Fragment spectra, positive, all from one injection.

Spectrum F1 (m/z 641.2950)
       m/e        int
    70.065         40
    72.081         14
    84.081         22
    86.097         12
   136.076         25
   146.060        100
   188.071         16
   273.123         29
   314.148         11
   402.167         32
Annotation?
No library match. Tentative formulas, best first: C30H45N2O13+ 0.11. Fragments with one fitting formula: 136.076 C8H10NO+, 86.097 C5H12N+, 84.081 C5H10N+, 72.081 C4H10N+, 70.065 C4H8N+. Often a marker: 136.076 (tyrosine immonium), 84.081 (lysine or pipecolate immonium), 70.065 (proline immonium); isomers are possible. It comes off at 213 s.

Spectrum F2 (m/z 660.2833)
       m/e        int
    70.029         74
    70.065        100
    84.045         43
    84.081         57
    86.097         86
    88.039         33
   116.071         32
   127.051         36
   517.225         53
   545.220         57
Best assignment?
Likely formula C26H41N7O13 ([M+H]+, ion C26H42N7O13+). Estimated probability 0.87. It comes off at 212 s.
Annotated peaks: 70.029 C3H4NO+; 70.065 C4H8N+; 84.045 C4H6NO+; 84.081 C5H10N+; 86.097 C5H12N+; 88.039 C3H6NO2+; 116.071 C5H10NO2+; 127.051 C5H7N2O2+; 517.225 C20H33N6O10+ (loss of C6H9NO3); 545.220 C21H33N6O11+ (loss of C5H9NO2)

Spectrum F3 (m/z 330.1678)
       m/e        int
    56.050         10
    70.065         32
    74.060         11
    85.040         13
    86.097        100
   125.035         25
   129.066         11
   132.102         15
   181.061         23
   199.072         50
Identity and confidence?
Ion formula probably C14H24N3O6+. Estimated probability 0.81. It comes off at 211 s.
Annotated peaks: 56.050 C3H6N+; 70.065 C4H8N+; 74.060 C3H8NO+; 85.040 C3H5N2O+; 86.097 C5H12N+; 125.035 C5H5N2O2+; 129.066 C5H9N2O2+; 132.102 C6H14NO2+ (loss of C8H10N2O4); 181.061 C8H9N2O3+ (loss of C6H15NO3); 199.072 C8H11N2O4+ (loss of C6H13NO2)

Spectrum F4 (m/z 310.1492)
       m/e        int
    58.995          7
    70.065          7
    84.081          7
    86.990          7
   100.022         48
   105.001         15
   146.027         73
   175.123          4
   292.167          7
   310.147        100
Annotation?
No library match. Tentative formulas, best first: C16H24NO3S+ 0.13. Fragments with one fitting formula: 84.081 C5H10N+, 70.065 C4H8N+. It comes off at 208 s.

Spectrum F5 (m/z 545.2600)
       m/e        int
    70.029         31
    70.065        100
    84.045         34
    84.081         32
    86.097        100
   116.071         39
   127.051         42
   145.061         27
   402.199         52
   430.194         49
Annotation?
Likely formula C22H36N6O10 ([M+H]+, ion C22H37N6O10+). Estimated probability 0.71. It comes off at 210 s.
Annotated peaks: 70.029 C3H4NO+; 70.065 C4H8N+; 84.045 C4H6NO+; 84.081 C5H10N+; 86.097 C5H12N+; 116.071 C5H10NO2+; 127.051 C5H7N2O2+; 145.061 C5H9N2O3+; 402.199 C16H28N5O7+ (loss of C6H9NO3); 430.194 C17H28N5O8+ (loss of C5H9NO2)

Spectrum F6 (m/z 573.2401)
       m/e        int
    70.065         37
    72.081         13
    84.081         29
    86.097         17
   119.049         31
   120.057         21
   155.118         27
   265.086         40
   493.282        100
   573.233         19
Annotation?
Ion formula probably C28H37N4O7S+. Estimated probability 0.50. It comes off at 211 s.
Annotated peaks: 70.065 C4H8N+; 72.081 C4H10N+; 84.081 C5H10N+; 86.097 C5H12N+; 119.049 C8H7O+; 120.057 C8H8O+•; 155.118 C8H15N2O+; 493.282 C28H37N4O4+ (loss of SO3); 573.233 precursor
Structure candidates for C28H36N4O7S [M+H]+, most likely first: O=C1CC2NCCCNCCCCN(CCCN1)C(=O)C=Cc1ccc(OS(=O)(=O)O)c(c1)Oc1ccc2cc1 (in silico) (6%); O=C1CC2NCCCN(S(=O)(=O)O)CCCCN(CCCN1)C(=O)C1c3cc2ccc3OC1c1ccc(O)cc1 (in silico) (4%); O=C1C2c3cc(ccc3OC2c2ccc(OS(=O)(=O)O)cc2)C2CC(O)=NCCCN1CCCCNCCCN2 (in silico) (3%); other (87%)

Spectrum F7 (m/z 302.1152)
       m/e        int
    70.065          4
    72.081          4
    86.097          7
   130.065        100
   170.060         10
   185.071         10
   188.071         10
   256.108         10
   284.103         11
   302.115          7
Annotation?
Ion formula probably C15H16N3O4+. Another ion of the same compound would help confirm this. Estimated probability 0.80. It comes off at 208 s.
Annotated peaks: 70.065 C4H8N+; 130.065 C9H8N+ (loss of C6H8N2O4); 170.060 C11H8NO+ (loss of C4H8N2O3); 185.071 C11H9N2O+ (loss of C4H7NO3); 188.071 C11H10NO2+ (loss of C4H6N2O2); 256.108 C14H14N3O2+ (loss of CH2O2); 284.103 C15H14N3O3+ (loss of H2O); 302.115 precursor

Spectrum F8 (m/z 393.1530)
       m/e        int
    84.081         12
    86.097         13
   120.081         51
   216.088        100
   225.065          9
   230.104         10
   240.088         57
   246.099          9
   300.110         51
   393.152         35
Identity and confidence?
[M+H]+ of C16H20N6O6; best candidate, uncertain: COC(=O)NC(C(=O)OC)C(O)Cc1c(C)nc2n(C)c3nc[nH]c3c(=O)n12. Estimated probability 0.66. It comes off at 216 s.
Annotated peaks: 84.081 C5H10N+; 86.097 C5H12N+; 120.081 C8H10N+; 216.088 C10H10N5O+ (loss of C6H11NO5); 240.088 C12H10N5O+ (loss of C4H11NO5); 246.099 C11H12N5O2+ (loss of C5H9NO4); 300.110 C14H14N5O3+ (loss of C2H7NO3); 393.152 precursor
Structure candidates for C16H20N6O6 [M+H]+, most likely first: COC(=O)NC(C(=O)OC)C(O)Cc1c(C)nc2n(C)c3nc[nH]c3c(=O)n12 (66%); other (34%)

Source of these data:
Organism or sample type: Mus musculus
MS platform: Q Exactive
Material: feces
Strain: C57BL/6J
Method: Q Exactive
Study: Hyperglycemic Gut Antibiotic Resilience
